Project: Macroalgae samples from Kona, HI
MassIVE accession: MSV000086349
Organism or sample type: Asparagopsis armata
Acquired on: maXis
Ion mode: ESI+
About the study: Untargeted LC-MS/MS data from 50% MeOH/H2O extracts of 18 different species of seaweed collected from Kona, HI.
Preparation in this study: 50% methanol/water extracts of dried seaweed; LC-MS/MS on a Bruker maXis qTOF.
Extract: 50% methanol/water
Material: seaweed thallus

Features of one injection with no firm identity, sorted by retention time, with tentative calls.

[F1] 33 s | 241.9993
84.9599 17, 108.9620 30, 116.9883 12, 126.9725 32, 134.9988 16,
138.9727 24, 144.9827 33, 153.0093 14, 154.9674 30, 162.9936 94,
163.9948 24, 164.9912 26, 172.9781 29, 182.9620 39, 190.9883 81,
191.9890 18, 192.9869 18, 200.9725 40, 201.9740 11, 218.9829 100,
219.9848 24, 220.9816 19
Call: Likely inorganic or metal-containing ion. (p = 0.80)

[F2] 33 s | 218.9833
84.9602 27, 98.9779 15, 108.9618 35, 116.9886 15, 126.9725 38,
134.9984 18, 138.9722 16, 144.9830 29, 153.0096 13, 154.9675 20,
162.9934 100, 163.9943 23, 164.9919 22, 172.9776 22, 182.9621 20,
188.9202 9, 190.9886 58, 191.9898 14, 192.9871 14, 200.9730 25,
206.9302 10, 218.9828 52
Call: Likely inorganic or metal-containing ion. (p = 0.80)

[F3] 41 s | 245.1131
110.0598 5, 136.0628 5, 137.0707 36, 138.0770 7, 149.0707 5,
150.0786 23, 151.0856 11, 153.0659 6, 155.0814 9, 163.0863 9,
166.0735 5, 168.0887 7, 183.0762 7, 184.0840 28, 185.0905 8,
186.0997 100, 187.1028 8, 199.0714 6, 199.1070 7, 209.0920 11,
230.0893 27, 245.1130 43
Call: Likely Palythine, COC1=C(NCC(=O)O)CC(O)(CO)CC1=N (C10H16N2O5, [M+H]+). Likely class: Carboxylic acids and derivatives. (p = 0.81).
Possible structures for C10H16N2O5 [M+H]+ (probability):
Palythine, COC1=C(NCC(=O)O)CC(O)(CO)CC1=N: 0.81
other: 0.19
Peak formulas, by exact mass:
245.1130: precursor
230.0893: C9H14N2O5+•
209.0920: C10H13N2O3+ loss of 2 H2O
199.1070: C9H15N2O3+ loss of CH2O2
199.0714: C8H11N2O4+ loss of C2H6O
184.0840: C8H12N2O3+•
183.0762: C8H11N2O3+ loss of C2H6O2
163.0863: C9H11N2O+ loss of CH6O4
155.0814: C7H11N2O2+ loss of C3H6O3
153.0659: C7H9N2O2+ loss of C3H8O3
150.0786: C8H10N2O+•
149.0707: C8H9N2O+ loss of C2H8O4
137.0707: C7H9N2O+
110.0598: C6H8NO+

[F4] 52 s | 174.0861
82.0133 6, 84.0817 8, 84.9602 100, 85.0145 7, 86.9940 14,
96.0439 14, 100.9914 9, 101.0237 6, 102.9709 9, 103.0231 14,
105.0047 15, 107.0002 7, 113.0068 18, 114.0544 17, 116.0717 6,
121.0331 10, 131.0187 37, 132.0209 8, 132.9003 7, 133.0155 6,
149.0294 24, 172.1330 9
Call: Fragments with one fitting formula: 114.0544 C5H8NO2+, 101.0237 C4H5O3+.

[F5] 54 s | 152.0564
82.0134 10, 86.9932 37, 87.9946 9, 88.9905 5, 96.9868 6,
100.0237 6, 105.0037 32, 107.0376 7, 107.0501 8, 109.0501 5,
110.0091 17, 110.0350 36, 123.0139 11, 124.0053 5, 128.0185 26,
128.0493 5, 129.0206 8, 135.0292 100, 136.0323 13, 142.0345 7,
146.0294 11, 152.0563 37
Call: Composition C5H6N5O+; not identified further. Likely class: Imidazopyrimidines. This scan alone may not settle the call. (p = 0.98).
Peak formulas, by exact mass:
152.0563: precursor
135.0292: C5H3N4O+ loss of NH3
110.0350: C4H4N3O+ loss of CH2N2
109.0501: C4H5N4+ loss of HNCO

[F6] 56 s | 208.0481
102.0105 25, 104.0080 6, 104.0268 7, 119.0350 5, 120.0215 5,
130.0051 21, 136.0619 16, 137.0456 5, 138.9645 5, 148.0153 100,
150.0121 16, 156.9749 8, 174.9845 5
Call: Fragments with one fitting formula: 137.0456 C5H5N4O+, 136.0619 C5H6N5+, 119.0350 C5H3N4+. Formula candidates: C6H11ClN3O3+ (score 0.15, explains 53%).

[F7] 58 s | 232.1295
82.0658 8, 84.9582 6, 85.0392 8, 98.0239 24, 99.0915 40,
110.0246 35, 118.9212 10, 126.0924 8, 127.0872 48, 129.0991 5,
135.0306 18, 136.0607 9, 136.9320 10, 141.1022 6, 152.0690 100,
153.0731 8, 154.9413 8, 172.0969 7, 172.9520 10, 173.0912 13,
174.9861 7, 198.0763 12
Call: Ion formula probably C9H18N3O4+. This spectrum alone may not be enough to confirm it. (p = 0.70).
Possible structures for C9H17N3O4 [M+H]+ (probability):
Asn-Val, CC(C)C(NC(=O)C(N)CC(N)=O)C(=O)O: 0.20
other: 0.80
Peak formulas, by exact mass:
173.0912: C7H13N2O3+ loss of C2H5NO
172.0969: C8H14NO3+ loss of CH4N2O
141.1022: C7H13N2O+ loss of C2H5NO3
136.0607: C4H10NO4+ loss of C5H8N2
135.0306: C7H5NO2+•
127.0872: C6H11N2O+
110.0246: C5H4NO2+
99.0915: C5H11N2+
98.0239: C4H4NO2+
85.0392: C3H5N2O+
82.0658: C5H8N+

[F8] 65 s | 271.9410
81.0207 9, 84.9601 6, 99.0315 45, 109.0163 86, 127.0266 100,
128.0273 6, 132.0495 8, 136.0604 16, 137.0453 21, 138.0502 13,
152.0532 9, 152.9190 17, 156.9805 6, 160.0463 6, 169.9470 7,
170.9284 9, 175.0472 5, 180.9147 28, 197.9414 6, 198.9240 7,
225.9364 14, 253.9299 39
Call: Neutral losses: H2O to 253.9299, CH2O2 to 225.9364.

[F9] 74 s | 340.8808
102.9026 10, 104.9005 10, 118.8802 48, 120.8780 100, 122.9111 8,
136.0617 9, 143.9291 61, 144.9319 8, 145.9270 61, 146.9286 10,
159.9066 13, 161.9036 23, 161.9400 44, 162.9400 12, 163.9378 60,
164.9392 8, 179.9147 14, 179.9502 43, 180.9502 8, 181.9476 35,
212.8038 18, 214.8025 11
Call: Likely inorganic or metal-containing ion. (p = 0.80)

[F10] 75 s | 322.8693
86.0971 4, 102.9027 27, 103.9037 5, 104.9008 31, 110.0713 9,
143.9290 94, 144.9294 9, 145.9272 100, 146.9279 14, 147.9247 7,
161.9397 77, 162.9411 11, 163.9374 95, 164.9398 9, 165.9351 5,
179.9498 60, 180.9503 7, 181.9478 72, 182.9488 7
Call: Likely inorganic or metal-containing ion. (p = 0.80)

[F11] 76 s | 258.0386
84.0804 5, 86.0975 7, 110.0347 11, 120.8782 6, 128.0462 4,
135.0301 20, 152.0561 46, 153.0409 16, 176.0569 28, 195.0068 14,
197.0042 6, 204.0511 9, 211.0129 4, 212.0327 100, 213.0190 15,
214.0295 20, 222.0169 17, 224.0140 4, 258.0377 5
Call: Likely formula C8H8ClN5O3 ([M+H]+, ion C8H9ClN5O3+). (p = 0.77).
Peak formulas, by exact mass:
258.0377: precursor
222.0169: C8H5ClN5O+ loss of 2 H2O
212.0327: C7H7ClN5O+ loss of CH2O2
204.0511: C8H6N5O2+ loss of H3ClO
195.0068: C7H4ClN4O+ loss of CH5NO2
176.0569: C7H6N5O+ loss of CH3ClO2
153.0409: C5H5N4O2+
152.0561: C5H6N5O+
135.0301: C5H3N4O+
128.0462: C4H6N3O2+
110.0347: C4H4N3O+

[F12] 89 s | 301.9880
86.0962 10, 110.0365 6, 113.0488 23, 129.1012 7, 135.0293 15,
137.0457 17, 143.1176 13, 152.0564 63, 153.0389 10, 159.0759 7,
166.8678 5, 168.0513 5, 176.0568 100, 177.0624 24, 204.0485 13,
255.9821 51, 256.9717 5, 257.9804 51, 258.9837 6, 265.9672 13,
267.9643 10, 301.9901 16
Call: Neutral losses: 2 H2O to 265.9672, CH2O2 to 255.9821. Fragments with one fitting formula: 86.0962 C5H12N+.

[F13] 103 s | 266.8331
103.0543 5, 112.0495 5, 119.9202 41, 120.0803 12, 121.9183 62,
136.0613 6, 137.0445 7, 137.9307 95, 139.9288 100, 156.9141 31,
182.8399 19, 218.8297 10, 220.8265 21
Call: Likely inorganic or metal-containing ion. (p = 0.80)

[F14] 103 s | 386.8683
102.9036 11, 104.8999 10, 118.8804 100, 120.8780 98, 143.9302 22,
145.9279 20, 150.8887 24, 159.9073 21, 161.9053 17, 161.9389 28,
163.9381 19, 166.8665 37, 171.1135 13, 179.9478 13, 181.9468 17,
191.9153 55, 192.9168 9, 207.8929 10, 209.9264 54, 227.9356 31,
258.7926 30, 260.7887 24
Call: Likely inorganic or metal-containing ion. (p = 0.80)

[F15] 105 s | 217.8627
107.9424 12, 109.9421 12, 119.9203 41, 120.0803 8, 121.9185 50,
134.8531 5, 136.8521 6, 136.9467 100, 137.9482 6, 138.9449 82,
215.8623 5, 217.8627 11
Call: Likely inorganic or metal-containing ion. (p = 0.80)

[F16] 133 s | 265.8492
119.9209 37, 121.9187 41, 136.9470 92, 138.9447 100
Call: Likely inorganic or metal-containing ion. (p = 0.80)

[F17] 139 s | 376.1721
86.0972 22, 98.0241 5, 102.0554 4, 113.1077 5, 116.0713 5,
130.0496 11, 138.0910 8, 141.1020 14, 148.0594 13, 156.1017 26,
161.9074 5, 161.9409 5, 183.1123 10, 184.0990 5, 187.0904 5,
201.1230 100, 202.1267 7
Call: Likely formula C15H25N3O8 ([M+H]+, ion C15H26N3O8+). Likely class: Polypeptides. (p = 0.97).
Possible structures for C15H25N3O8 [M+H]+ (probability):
Asp-Ile-Glu, CCC(C)C(NC(=O)C(N)CC(=O)O)C(=O)NC(CCC(=O)O)C(=O)O: 0.15
Asp-Leu-Glu, CC(C)CC(NC(=O)C(N)CC(=O)O)C(=O)NC(CCC(=O)O)C(=O)O: 0.04
other: 0.81
Peak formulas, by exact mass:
201.1230: C9H17N2O3+
183.1123: C9H15N2O2+
156.1017: C8H14NO2+
141.1020: C7H13N2O+
138.0910: C8H12NO+
130.0496: C5H8NO3+
116.0713: C5H10NO2+
113.1077: C6H13N2+
102.0554: C4H8NO2+
98.0241: C4H4NO2+
86.0972: C5H12N+

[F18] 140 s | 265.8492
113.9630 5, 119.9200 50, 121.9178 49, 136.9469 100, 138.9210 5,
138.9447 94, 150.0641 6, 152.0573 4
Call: Likely inorganic or metal-containing ion. (p = 0.80)

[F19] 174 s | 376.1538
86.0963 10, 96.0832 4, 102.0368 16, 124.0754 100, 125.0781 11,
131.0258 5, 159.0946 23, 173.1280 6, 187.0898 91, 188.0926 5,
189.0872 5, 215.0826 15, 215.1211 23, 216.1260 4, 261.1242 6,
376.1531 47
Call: Fragments with one fitting formula: 86.0963 C5H12N+. Formula candidates: C15H26N3O6S+ (score 0.25, explains 76%).

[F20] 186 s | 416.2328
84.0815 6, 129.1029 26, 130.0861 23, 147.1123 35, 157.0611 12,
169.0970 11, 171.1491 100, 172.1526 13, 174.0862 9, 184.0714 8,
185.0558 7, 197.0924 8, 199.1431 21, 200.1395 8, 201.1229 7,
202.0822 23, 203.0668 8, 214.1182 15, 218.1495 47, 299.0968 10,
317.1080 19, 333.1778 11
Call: Fragments with one fitting formula: 171.1491 C9H19N2O+, 157.0611 C6H9N2O3+, 147.1123 C6H15N2O2+, 130.0861 C6H12NO2+, 129.1029 C6H13N2O+, 84.0815 C5H10N+.

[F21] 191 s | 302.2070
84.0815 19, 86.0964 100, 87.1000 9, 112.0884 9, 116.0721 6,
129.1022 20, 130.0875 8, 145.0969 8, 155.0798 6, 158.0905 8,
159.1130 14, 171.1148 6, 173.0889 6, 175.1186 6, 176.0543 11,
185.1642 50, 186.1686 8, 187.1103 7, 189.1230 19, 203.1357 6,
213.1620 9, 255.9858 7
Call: Likely formula C14H27N3O4 ([M+H]+, ion C14H28N3O4+). Likely class: Carboxylic acids and derivatives. (p = 0.81).
Possible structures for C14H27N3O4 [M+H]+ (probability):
Leu-Gly-Ile, CCC(C)C(NC(=O)CNC(=O)C(N)CC(C)C)C(=O)O: 0.15
Leu-Val-Ala, CC(C)CC(N)C(=O)NC(C(=O)NC(C)C(=O)O)C(C)C: 0.08
Ile-Gly-Ile, CCC(C)C(N)C(=O)NCC(=O)NC(C(=O)O)C(C)CC: 0.07
Ile-Val-Ala, CCC(C)C(N)C(=O)NC(C(=O)NC(C)C(=O)O)C(C)C: 0.07
Ile-Ala-Val, CCC(C)C(N)C(=O)NC(C)C(=O)NC(C(=O)O)C(C)C: 0.05
other: 0.58
Peak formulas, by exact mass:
189.1230: C8H17N2O3+
185.1642: C10H21N2O+
159.1130: C7H15N2O2+
145.0969: C6H13N2O2+
129.1022: C6H13N2O+
86.0964: C5H12N+
84.0815: C5H10N+

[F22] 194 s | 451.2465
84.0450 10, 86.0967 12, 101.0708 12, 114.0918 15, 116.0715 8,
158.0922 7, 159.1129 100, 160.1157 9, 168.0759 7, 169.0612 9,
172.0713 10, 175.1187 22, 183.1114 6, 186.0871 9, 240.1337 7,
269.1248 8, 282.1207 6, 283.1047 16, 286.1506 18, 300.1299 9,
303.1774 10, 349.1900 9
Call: Fragments with one fitting formula: 172.0713 C6H10N3O3+, 159.1129 C7H15N2O2+, 158.0922 C6H12N3O2+, 114.0918 C6H12NO+, 101.0708 C4H9N2O+, 86.0967 C5H12N+, 84.0450 C4H6NO+.
